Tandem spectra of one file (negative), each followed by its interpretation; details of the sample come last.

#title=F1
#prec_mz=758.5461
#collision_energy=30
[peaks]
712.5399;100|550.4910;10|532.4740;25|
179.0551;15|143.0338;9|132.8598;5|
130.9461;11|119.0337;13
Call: Losses from the precursor: CH2O2 to 712.5399. Best ion formula, uncertain: C41H76NO11-. This ion alone may not settle the call. (p = 0.82). It comes off at 613 s.

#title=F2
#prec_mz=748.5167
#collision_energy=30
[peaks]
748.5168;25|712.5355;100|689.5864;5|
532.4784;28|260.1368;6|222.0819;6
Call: Losses from the precursor: HCl to 712.5355. A weak lead: HexCer 34:2;O3, C40H75NO9, [M+Cl]-. This ion alone may not settle the call. (p = 0.58). It comes off at 614 s.

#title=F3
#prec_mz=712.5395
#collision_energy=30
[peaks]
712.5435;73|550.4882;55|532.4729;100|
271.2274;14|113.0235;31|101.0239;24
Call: Losses from the precursor: C6H12O6 to 532.4729. Low-mass fragments fit 113.0235 C5H5O3-, 101.0239 C4H5O3-. It comes off at 615 s.

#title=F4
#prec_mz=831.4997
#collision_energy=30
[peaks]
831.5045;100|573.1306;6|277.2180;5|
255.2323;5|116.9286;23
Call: Ion formula C43H76O13P-; adduct and structure open. This scan alone may not settle the call. It comes off at 618 s.

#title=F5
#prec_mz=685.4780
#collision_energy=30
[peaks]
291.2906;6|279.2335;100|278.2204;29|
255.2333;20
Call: A weak lead: PA 35:2, C38H71O8P, [M-H]-. (p = 0.60). It comes off at 621 s.

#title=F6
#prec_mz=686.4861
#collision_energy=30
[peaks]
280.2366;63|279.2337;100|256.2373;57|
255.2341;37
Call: Ion formula C38H70O8P-; adduct and structure open. What was isolated is the M+1 isotope of that ion. It comes off at 637 s.

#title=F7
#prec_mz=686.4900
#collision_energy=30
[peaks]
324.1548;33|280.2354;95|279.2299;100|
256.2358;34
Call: Ion formula C38H70O8P-; adduct and structure open. What was isolated is the M+1 isotope of that ion. It comes off at 644 s.

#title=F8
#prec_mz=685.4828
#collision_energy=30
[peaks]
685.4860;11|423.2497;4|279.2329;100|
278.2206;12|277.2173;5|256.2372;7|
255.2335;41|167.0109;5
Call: A weak lead: PA 35:2, C38H71O8P, [M-H]-. (p = 0.60). It comes off at 649 s.

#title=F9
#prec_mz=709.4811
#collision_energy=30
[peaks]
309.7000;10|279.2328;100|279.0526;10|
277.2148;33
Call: Likely formula C40H71O8P ([M-H]-, ion C40H70O8P-). Class: Glycerophospholipids. This scan alone may not settle the call. (p = 0.93). It comes off at 653 s.
Possible structures for C40H71O8P [M-H]- (probability): CCC=CCC=CCC=CCCCCCCCC(=O)OC(COC(=O)CCCCCCCC=CCCCCCCCC)COP(=O)(O)OC (23%); CCC=CCC=CCC=CCCCCCCCCCC(=O)OC(COC(=O)CCCCCCCC=CCCCCCC)COP(=O)(O)OC (6%); CCCCC=CCC=CCCCCCCCC(=O)OCC(COP(=O)(O)OCC)OC(=O)CCCCCCCC=CCC=CCCCCC (6%); CCCC=CCC=CCCCCCCCC(=O)OCC(COP(=O)(O)OCCC)OC(=O)CCCCCCCC=CCC=CCCCCC (4%); other (61%)

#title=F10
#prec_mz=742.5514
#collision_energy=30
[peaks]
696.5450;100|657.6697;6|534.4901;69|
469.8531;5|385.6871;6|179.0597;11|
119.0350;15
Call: Losses from the precursor: CH2O2 to 696.5450. Ion formula C41H76NO10-; adduct and structure open. This scan alone may not settle the call. It comes off at 654 s.

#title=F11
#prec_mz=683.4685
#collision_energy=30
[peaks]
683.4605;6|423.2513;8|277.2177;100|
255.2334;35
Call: Likely formula C38H69O8P ([M-H]-, ion C38H68O8P-). Class: Glycerophospholipids. (p = 0.98). It comes off at 659 s.
Possible structures for C38H69O8P [M-H]- (probability): CCC=CCC=CCC=CCCCCCCCC(=O)OC(COC(=O)CCCCCCCCCCCCCCC)COP(=O)(O)OC (28%); CCC=CCC=CCC=CCCCCCCCC(=O)OCC(COP(=O)(O)OC)OC(=O)CCCCCCCCCCCCCCC (in silico) (4%); other (68%)

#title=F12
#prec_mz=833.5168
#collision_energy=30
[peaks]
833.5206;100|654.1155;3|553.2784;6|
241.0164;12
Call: Ion formula C43H78O13P-; adduct and structure open. This scan alone may not settle the call. It comes off at 669 s.

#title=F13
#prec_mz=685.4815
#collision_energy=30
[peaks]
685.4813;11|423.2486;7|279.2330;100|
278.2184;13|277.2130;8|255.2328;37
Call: A weak lead: PA 35:2, C38H71O8P, [M-H]-. (p = 0.60). It comes off at 669 s.

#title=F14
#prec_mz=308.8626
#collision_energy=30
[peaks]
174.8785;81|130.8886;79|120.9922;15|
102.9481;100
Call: Reads as inorganic or metal-containing ion. (p = 0.80). It comes off at 698 s.

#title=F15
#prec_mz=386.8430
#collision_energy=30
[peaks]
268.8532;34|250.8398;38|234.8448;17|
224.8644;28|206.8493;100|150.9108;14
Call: Reads as inorganic or metal-containing ion. (p = 0.80). It comes off at 710 s.

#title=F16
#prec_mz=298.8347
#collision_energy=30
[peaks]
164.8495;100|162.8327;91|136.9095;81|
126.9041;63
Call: Reads as inorganic or metal-containing ion. (p = 0.80). It comes off at 711 s.

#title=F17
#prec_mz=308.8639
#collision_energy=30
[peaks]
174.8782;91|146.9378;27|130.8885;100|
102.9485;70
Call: Reads as inorganic or metal-containing ion. (p = 0.80). It comes off at 716 s.

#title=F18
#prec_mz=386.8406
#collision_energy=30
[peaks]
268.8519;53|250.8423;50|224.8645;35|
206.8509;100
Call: Reads as inorganic or metal-containing ion. (p = 0.80). It comes off at 718 s.

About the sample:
Sample origin: Ipomoea batatas
Instrument: Shimadzu LCMS-9030
Strain: Bellevue
Extract: 80% methanol
Material: leaves
Method: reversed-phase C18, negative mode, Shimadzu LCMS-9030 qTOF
This injection: sample source: leaves Biological Replication; number: 2
Dataset: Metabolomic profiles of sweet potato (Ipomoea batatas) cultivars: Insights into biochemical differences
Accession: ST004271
